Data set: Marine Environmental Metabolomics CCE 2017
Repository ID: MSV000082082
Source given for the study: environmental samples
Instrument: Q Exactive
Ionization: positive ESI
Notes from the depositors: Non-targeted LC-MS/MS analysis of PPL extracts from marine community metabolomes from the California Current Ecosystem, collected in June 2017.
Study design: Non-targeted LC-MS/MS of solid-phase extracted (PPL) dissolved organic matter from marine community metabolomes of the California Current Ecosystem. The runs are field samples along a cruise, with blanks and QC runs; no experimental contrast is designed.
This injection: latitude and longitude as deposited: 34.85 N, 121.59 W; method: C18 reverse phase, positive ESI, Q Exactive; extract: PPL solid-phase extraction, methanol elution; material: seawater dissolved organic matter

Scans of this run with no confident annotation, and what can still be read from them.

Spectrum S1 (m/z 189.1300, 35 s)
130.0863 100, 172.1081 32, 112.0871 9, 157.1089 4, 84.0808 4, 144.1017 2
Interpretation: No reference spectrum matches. No confident formula.

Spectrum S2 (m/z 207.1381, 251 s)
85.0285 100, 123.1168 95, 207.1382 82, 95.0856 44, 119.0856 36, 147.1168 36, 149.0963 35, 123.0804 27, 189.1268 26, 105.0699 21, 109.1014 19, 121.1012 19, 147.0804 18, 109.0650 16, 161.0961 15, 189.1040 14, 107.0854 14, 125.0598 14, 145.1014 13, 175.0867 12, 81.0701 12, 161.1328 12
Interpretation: The ion is C13H19O2+. This scan alone may not settle the call.
Assigned peaks: 81.0701: C6H9+ (C7H10O2 lost) | 85.0285: C4H5O2+ (C9H14 lost) | 95.0856: C7H11+ (C6H8O2 lost) | 105.0699: C8H9+ (C5H10O2 lost) | 107.0854: C8H11+ (C5H8O2 lost) | 109.0650: C7H9O+ (C6H10O lost) | 109.1014: C8H13+ (C5H6O2 lost) | 119.0856: C9H11+ (C4H8O2 lost) | 121.1012: C9H13+ (C4H6O2 lost) | 123.0804: C8H11O+ (C5H8O lost) | 123.1168: C9H15+ (C4H4O2 lost) | 125.0598: C7H9O2+ (C6H10 lost) | 147.0804: C10H11O+ (C3H8O lost) | 147.1168: C11H15+ (C2H4O2 lost) | 149.0963: C10H13O+ (C3H6O lost) | 161.0961: C11H13O+ (C2H6O lost) | 161.1328: C12H17+ (CH2O2 lost) | 189.1268: C13H17O+ (H2O lost) | 207.1382: precursor

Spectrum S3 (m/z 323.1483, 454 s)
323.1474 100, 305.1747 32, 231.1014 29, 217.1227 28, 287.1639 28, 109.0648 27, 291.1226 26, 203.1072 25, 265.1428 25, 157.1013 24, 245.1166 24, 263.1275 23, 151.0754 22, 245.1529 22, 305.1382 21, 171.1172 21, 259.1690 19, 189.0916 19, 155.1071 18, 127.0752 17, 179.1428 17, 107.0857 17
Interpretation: Ion C17H23O6+, likely [M+H]+ of C17H22O6; structure open.
Assigned peaks: 107.0857: C8H11+ | 109.0648: C7H9O+ | 127.0752: C7H11O2+ (C10H12O4 lost) | 151.0754: C9H11O2+ (C8H12O4 lost) | 155.1071: C9H15O2+ (C8H8O4 lost) | 171.1172: C13H15+ (C4H8O6 lost) | 179.1428: C12H19O+ (C5H4O5 lost) | 189.0916: C12H13O2+ (C5H10O4 lost) | 203.1072: C13H15O2+ (C4H8O4 lost) | 217.1227: C14H17O2+ (C3H6O4 lost) | 231.1014: C14H15O3+ (C3H8O3 lost) | 245.1166: C15H17O3+ (C2H6O3 lost) | 245.1529: C16H21O2+ (CH2O4 lost) | 263.1275: C15H19O4+ (C2H4O2 lost) | 265.1428: C15H21O4+ (C2H2O2 lost) | 291.1226: C16H19O5+ (CH4O lost) | 305.1382: C17H21O5+ (H2O lost) | 323.1474: precursor

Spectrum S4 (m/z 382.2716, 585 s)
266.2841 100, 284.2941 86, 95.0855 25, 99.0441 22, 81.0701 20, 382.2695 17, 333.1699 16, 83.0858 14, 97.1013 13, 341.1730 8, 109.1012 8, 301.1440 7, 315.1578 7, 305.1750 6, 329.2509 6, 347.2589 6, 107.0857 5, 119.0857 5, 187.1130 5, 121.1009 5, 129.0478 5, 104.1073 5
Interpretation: Likely the lipid SPBP 18:0;O2 (C18H40NO5P, [M+H]+).
Assigned peaks: 81.0701: C6H9+ | 83.0858: C6H11+ | 95.0855: C7H11+ | 97.1013: C7H13+ | 99.0441: C5H7O2+ | 104.1073: C5H14NO+ | 107.0857: C8H11+ | 109.1012: C8H13+ | 119.0857: C9H11+ | 121.1009: C9H13+ | 284.2941: C18H38NO+ (H3PO4 lost) | 382.2695: precursor

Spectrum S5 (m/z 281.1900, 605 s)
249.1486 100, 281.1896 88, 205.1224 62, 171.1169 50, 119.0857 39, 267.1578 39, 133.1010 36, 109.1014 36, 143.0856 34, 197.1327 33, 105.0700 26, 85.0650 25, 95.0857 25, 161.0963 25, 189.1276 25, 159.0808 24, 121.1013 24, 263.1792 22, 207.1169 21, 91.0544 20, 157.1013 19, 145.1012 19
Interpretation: The ion is C20H25O+.
Assigned peaks: 85.0650: C5H9O+ (C15H16 lost) | 91.0544: C7H7+ (C13H18O lost) | 95.0857: C7H11+ (C13H14O lost) | 105.0700: C8H9+ (C12H16O lost) | 109.1014: C8H13+ (C12H12O lost) | 119.0857: C9H11+ (C11H14O lost) | 121.1013: C9H13+ (C11H12O lost) | 133.1010: C10H13+ (C10H12O lost) | 143.0856: C11H11+ (C9H14O lost) | 159.0808: C11H11O+ (C9H14 lost) | 161.0963: C11H13O+ (C9H12 lost) | 171.1169: C13H15+ (C7H10O lost) | 189.1276: C13H17O+ (C7H8 lost) | 197.1327: C15H17+ (C5H8O lost) | 207.1169: C16H15+ (C4H10O lost) | 263.1792: C20H23+ (H2O lost) | 281.1896: precursor
